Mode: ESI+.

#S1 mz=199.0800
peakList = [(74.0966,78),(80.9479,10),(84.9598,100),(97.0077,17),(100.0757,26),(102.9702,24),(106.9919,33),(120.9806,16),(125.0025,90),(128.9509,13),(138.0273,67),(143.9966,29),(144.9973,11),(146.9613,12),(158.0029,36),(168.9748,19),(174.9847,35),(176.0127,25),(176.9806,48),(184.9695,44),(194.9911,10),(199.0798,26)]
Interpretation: No confident match or formula. Retention 0.3 min.

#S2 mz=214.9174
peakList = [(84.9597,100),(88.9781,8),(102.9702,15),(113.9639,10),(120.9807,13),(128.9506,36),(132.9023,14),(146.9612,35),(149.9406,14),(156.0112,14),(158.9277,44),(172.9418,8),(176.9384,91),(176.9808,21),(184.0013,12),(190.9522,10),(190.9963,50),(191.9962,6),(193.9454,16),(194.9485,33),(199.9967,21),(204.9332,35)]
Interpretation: Likely inorganic or metal-containing ion. Confidence 0.80. Retention 0.3 min.

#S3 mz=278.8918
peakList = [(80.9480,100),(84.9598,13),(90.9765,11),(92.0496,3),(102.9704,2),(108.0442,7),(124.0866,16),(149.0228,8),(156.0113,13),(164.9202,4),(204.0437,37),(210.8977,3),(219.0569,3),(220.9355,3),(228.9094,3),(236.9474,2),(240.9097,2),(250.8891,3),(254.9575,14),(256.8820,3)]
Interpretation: Likely inorganic or metal-containing ion. A better scan would help confirm this. Confidence 0.78. Retention 0.3 min.

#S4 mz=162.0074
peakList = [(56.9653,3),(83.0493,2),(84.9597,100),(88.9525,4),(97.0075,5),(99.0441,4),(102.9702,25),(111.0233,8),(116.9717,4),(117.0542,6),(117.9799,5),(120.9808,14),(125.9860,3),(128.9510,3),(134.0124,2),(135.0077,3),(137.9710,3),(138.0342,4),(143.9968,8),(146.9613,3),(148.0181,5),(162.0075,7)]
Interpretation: Likely inorganic or metal-containing ion. Confidence 0.80. Retention 0.3 min.

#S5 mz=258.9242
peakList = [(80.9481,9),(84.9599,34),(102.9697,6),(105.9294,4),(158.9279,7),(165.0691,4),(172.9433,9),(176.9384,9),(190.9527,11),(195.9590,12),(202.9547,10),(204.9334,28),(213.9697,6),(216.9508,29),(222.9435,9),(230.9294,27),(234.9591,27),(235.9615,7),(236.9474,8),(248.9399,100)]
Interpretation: Likely inorganic or metal-containing ion. Confidence 0.80. Retention 0.3 min.

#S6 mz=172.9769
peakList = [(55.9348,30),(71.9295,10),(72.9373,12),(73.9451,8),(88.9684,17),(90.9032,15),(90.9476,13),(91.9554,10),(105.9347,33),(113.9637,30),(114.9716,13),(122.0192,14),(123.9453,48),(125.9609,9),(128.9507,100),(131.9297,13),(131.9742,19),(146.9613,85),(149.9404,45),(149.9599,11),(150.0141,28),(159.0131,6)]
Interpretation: Likely inorganic or metal-containing ion. Confidence 0.80. Retention 0.3 min.

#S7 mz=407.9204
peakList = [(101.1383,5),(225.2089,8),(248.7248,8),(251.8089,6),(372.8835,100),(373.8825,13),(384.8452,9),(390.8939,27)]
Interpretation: Likely inorganic or metal-containing ion. A better scan would help confirm this. Confidence 0.78. Retention 0.3 min.

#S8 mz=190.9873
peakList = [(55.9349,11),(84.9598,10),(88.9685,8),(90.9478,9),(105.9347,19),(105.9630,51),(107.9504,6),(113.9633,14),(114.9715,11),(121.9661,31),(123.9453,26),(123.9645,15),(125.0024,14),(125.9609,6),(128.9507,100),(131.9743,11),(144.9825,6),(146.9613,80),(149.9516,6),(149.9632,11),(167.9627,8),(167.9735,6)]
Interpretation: Likely inorganic or metal-containing ion. Confidence 0.80. Retention 0.3 min.

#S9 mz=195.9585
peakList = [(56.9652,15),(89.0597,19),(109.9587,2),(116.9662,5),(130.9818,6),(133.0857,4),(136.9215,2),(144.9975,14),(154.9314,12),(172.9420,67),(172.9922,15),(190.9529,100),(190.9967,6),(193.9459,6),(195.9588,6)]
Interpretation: Likely inorganic or metal-containing ion. Confidence 0.80. Retention 0.3 min.

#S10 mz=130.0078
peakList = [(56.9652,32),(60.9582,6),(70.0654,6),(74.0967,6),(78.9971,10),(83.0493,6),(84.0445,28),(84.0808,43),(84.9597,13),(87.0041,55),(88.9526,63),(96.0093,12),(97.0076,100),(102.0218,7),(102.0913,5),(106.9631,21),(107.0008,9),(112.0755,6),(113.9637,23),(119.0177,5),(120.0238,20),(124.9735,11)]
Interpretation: Not annotated. Retention 0.3 min.

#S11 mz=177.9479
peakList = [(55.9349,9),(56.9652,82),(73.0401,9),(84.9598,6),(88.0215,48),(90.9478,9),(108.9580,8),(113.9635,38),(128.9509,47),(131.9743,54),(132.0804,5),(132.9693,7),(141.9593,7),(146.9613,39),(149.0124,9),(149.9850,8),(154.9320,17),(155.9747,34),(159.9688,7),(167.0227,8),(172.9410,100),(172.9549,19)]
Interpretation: Likely inorganic or metal-containing ion. Confidence 0.80. Retention 0.3 min.

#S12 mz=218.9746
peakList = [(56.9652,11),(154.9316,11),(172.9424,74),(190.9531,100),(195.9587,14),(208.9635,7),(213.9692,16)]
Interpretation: Likely inorganic or metal-containing ion. Confidence 0.80. Retention 0.3 min.

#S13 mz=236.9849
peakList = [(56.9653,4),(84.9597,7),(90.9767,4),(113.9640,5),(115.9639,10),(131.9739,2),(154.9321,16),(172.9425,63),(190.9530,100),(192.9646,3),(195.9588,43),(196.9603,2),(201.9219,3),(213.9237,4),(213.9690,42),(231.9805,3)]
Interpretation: Likely inorganic or metal-containing ion. Confidence 0.80. Retention 0.3 min.

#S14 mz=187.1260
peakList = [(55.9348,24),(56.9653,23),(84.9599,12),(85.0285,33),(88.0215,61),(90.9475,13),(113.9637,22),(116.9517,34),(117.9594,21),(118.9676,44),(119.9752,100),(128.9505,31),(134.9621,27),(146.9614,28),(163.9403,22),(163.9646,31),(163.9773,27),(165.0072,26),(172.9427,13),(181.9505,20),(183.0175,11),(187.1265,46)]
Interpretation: Likely inorganic or metal-containing ion. Confidence 0.80. Retention 0.3 min.

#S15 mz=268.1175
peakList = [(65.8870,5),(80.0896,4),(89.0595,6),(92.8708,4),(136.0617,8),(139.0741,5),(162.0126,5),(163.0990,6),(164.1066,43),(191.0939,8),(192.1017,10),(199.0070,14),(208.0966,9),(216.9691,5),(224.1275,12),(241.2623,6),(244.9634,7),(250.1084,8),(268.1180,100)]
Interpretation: C13H18NO5+; most likely C13H17NO5 as [M+H]+. No structure assigned. Confidence 0.71. Retention 0.4 min.
Assigned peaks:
- m/z 89.0595 C4H9O2+
- m/z 163.0990 C10H13NO+•
- m/z 164.1066 C10H14NO+
- m/z 191.0939 C11H13NO2+•
- m/z 192.1017 C11H14NO2+ (loss of C2H4O3)
- m/z 208.0966 C11H14NO3+ (loss of C2H4O2)
- m/z 224.1275 C12H18NO3+ (loss of CO2)
- m/z 250.1084 C13H16NO4+ (loss of H2O)
- m/z 268.1180 precursor
Ranked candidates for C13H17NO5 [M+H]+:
- 0.09 dimethyl 2-[4-(dimethylamino)phenyl]-2-hydroxypropanedioate, COC(=O)C(O)(C(=O)OC)c1ccc(N(C)C)cc1
- 0.04 COC(=O)C(C)(Cc1cc(OC)cc(C)n1)C(=O)O
- 0.87 none of these

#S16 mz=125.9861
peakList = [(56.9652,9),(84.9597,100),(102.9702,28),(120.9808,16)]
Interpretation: Reads as calcium adduct ion (CaC3H4NO2+). Confidence 0.65. Retention 0.4 min.

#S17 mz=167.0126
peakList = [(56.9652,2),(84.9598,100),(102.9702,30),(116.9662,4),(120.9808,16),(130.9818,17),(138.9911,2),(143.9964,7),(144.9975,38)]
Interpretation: Likely inorganic or metal-containing ion. Confidence 0.80. Retention 0.4 min.

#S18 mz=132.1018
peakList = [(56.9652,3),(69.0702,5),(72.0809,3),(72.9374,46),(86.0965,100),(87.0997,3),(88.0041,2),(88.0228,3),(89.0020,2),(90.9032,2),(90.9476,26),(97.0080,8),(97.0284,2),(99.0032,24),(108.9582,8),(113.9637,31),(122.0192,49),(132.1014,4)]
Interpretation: C6H14NO2+; most likely C6H13NO2 as [M+H]+. No structure assigned. Much of the strong signal is not assigned to this ion. Retention 0.4 min.

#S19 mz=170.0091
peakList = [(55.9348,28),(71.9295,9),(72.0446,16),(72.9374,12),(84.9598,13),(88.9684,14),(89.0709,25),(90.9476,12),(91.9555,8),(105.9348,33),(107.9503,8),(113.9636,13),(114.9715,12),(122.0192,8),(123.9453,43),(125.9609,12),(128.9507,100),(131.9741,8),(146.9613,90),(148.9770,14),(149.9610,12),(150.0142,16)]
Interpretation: Likely inorganic or metal-containing ion. Confidence 0.80. Retention 0.4 min.

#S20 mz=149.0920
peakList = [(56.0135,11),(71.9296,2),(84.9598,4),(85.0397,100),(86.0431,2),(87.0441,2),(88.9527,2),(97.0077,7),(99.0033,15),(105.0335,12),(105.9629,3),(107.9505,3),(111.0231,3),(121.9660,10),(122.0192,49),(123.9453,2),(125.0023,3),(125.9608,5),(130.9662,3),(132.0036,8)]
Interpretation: C5H13N2O3+; most likely C5H12N2O3 as [M+H]+. No structure assigned. Confidence 0.79. Retention 0.4 min.
Assigned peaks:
- m/z 56.0135 C2H2NO+ (loss of C3H11NO2)
- m/z 85.0397 C3H5N2O+ (loss of C2H8O2)
Ranked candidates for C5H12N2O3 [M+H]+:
- 0.48 1,3-bis(methoxymethyl)urea, COCNC(=O)NCOC
- 0.52 none of these

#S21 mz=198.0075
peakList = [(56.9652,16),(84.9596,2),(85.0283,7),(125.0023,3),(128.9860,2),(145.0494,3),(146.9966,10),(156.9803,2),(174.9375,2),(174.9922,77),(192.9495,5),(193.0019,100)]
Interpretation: Reads as calcium adduct ion (CaC6H8NO4+). Confidence 0.94. Retention 0.4 min.

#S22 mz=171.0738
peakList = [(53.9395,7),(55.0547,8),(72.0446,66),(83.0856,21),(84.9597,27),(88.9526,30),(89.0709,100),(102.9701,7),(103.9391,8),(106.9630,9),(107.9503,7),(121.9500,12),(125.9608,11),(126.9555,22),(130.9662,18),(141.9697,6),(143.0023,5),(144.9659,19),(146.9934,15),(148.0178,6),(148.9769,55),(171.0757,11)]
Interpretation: Ion formula probably C5H12N2NaO3+. Another ion of the same compound would help confirm this. Retention 0.4 min.
